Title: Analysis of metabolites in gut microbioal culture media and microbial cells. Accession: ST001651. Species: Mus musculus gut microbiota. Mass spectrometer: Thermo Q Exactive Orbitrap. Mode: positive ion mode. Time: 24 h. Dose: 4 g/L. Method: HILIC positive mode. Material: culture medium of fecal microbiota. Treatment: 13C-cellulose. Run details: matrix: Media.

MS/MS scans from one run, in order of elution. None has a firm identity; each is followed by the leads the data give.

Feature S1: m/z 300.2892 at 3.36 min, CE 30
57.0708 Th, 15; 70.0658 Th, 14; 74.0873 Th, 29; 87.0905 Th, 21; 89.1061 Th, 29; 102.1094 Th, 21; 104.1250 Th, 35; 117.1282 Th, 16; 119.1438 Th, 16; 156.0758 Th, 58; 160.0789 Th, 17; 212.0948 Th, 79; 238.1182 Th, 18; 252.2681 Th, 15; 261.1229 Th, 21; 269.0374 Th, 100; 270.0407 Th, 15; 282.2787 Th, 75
Ion formula probably C18H38NO2+. The call may need more than this one scan. Much of the strong signal is not assigned to this ion. The spectrum may be mixed.

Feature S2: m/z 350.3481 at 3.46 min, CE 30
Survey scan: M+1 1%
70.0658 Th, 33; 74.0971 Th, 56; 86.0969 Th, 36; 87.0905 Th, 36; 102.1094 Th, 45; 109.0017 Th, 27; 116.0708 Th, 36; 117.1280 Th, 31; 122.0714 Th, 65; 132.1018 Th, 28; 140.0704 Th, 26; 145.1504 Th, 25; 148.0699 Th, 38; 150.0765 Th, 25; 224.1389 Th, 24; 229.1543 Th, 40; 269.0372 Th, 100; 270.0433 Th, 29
By mass alone: 150.0765 C5H12NO4+, 132.1018 C6H14NO2+, 122.0714 C6H8N3+, 117.1280 C7H17O+, 116.0708 C5H10NO2+, 86.0969 C5H12N+, 74.0971 C4H12N+, 70.0658 C4H8N+. Often a marker: 86.0969 (leucine or isoleucine immonium), 70.0658 (proline immonium); isomers are possible.

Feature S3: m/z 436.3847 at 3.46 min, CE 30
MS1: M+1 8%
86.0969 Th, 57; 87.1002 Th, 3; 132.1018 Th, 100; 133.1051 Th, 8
By mass alone: 132.1018 C6H14NO2+, 86.0969 C5H12N+. Often a marker: 86.0969 (leucine or isoleucine immonium); isomers are possible.

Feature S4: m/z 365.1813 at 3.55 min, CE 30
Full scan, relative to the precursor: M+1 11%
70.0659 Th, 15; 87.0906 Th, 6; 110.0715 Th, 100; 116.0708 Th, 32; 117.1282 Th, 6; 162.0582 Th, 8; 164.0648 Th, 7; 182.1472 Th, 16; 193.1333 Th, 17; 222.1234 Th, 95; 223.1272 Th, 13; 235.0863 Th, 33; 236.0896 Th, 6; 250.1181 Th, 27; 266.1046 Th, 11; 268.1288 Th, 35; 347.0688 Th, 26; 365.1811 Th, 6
C17H25N4O5+; most likely C17H24N4O5 as [M+H]+. No structure assigned. Likely class: Carboxylic acids and derivatives. Confidence 0.90.
Peaks: 70.0659 C4H8N+; 110.0715 C5H8N3+; 116.0708 C5H10NO2+; 117.1282 C7H17O+; 193.1333 C11H17N2O+; 222.1234 C11H16N3O2+; 235.0863 C15H11N2O+; 250.1181 C12H16N3O3+; 266.1046 C16H14N2O2+•; 268.1288 C12H18N3O4+; 365.1811 C17H25N4O5+ precursor

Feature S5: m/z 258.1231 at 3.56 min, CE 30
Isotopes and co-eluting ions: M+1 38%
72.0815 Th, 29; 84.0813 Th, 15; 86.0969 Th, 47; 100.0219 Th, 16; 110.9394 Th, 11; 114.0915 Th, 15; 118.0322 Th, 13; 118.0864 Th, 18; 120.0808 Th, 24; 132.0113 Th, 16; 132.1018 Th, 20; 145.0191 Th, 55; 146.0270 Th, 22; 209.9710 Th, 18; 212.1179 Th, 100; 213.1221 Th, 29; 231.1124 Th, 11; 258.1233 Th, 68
Neutral losses: HCN to 231.1124, CH2O2 to 212.1179. By mass alone: 132.1018 C6H14NO2+, 120.0808 C8H10N+, 118.0864 C5H12NO2+, 114.0915 C6H12NO+, 86.0969 C5H12N+, 84.0813 C5H10N+, 72.0815 C4H10N+. Often a marker: 120.0808 (phenylalanine immonium), 86.0969 (leucine or isoleucine immonium); isomers are possible.

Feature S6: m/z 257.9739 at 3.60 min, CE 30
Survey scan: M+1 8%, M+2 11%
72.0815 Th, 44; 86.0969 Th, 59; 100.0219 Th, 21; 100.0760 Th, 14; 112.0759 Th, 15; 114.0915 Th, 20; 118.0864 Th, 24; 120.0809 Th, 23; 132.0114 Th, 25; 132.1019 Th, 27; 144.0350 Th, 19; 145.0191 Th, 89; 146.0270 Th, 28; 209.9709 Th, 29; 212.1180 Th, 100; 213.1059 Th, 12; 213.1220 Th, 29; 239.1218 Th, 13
Neutral losses: CH4S to 209.9709.

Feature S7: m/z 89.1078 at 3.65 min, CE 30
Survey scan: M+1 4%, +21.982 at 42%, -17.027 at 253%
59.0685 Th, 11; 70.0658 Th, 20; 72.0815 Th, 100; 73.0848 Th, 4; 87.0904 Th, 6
Neutral losses: NH3 to 72.0815. By mass alone: 72.0815 C4H10N+.

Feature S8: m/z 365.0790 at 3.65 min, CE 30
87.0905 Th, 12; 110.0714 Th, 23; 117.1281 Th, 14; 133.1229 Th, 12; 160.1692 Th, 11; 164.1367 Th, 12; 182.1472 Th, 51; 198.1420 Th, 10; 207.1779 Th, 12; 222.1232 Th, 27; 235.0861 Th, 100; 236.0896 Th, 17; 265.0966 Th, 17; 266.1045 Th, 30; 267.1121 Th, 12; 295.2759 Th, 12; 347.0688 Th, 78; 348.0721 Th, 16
Neutral losses: H2O to 347.0688. By mass alone: 160.1692 C9H22NO+, 133.1229 C7H17O2+, 117.1281 C7H17O+, 110.0714 C5H8N3+. Often a marker: 110.0714 (histidine immonium); isomers are possible. The spectrum may be mixed.

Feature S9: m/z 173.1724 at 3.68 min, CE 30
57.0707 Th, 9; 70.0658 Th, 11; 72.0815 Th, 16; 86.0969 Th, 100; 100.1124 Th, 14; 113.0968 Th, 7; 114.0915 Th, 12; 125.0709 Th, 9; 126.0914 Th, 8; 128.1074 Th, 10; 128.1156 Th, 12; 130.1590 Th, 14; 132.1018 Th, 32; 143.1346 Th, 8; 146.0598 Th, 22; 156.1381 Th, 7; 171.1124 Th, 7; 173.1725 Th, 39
No confident match or formula. The spectrum may be mixed.

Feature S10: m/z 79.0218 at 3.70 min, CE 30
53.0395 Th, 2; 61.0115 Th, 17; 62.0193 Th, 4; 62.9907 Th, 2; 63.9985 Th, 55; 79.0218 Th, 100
Ion formula probably C2H7OS+. Confidence 0.90.
Chance of each structure for C2H6OS [M+H]+: Dimethyl sulfoxide, C[S+](C)[O-] (41%); 2-Mercaptoethanol, OCCS (4%); not listed (55%)
Peaks: 61.0115 C2H5S+; 79.0218 C2H7OS+ precursor

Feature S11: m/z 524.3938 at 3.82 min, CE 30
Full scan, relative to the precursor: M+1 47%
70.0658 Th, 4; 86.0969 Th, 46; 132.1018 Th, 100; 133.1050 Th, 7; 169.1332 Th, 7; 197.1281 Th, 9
By mass alone: 132.1018 C6H14NO2+, 86.0969 C5H12N+. Often a marker: 86.0969 (leucine or isoleucine immonium); isomers are possible.

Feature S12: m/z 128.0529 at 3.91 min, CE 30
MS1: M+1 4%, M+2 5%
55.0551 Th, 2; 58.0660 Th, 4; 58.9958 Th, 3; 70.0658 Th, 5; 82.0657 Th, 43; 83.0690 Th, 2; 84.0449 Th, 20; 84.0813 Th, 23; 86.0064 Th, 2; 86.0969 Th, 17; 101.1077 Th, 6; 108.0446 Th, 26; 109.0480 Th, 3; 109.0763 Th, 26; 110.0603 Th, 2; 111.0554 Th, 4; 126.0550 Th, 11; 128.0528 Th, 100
Ion formula probably C6H10NS+.

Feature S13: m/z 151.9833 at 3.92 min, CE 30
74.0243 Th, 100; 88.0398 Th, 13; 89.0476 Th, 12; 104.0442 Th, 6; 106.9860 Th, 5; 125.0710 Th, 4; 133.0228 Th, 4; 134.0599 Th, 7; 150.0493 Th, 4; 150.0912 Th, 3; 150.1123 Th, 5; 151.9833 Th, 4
Ion formula probably C3H6NO2S2+. May be an in-source fragment. Confidence 0.82.
Peaks: 74.0243 C2H4NO2+; 88.0398 C3H6NO2+; 151.9833 C3H6NO2S2+ precursor

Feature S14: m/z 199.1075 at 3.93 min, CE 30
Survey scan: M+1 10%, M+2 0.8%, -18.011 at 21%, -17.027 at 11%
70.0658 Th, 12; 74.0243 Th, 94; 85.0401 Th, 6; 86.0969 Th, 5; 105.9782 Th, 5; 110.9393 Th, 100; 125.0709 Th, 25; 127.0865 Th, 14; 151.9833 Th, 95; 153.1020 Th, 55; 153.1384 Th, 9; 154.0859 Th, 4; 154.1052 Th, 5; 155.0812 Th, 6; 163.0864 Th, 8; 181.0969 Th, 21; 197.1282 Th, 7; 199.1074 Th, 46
The ion is C9H15N2O3+. Confidence 0.99.
Peaks: 70.0658 C4H8N+; 74.0243 C2H4NO2+; 85.0401 C3H5N2O+; 86.0969 C5H12N+; 125.0709 C6H9N2O+; 127.0865 C6H11N2O+; 153.1020 C8H13N2O+; 154.0859 C8H12NO2+; 155.0812 C7H11N2O2+; 163.0864 C9H11N2O+; 181.0969 C9H13N2O2+; 199.1074 C9H15N2O3+ precursor

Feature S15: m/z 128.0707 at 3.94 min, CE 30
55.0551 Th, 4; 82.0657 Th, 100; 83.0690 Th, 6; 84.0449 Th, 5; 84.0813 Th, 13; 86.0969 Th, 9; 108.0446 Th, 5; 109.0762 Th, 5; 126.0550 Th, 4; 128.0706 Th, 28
C6H10NO2+; most likely C6H9NO2 as [M+H]+. No structure assigned. Confidence 0.77. The spectrum may be mixed.
Chance of each structure for C6H9NO2 [M+H]+: 2,3,4,5-tetrahydropyridine-2-carboxylic acid, O=C(O)C1CCCC=N1 (12%); 4-methyl-2,3-dihydro-1H-pyrrole-2-carboxylic acid, CC1=CNC(C(=O)O)C1 (6%); not listed (82%)
Peaks: 55.0551 C4H7+; 82.0657 C5H8N+; 84.0449 C4H6NO+; 84.0813 C5H10N+; 128.0706 C6H10NO2+ precursor
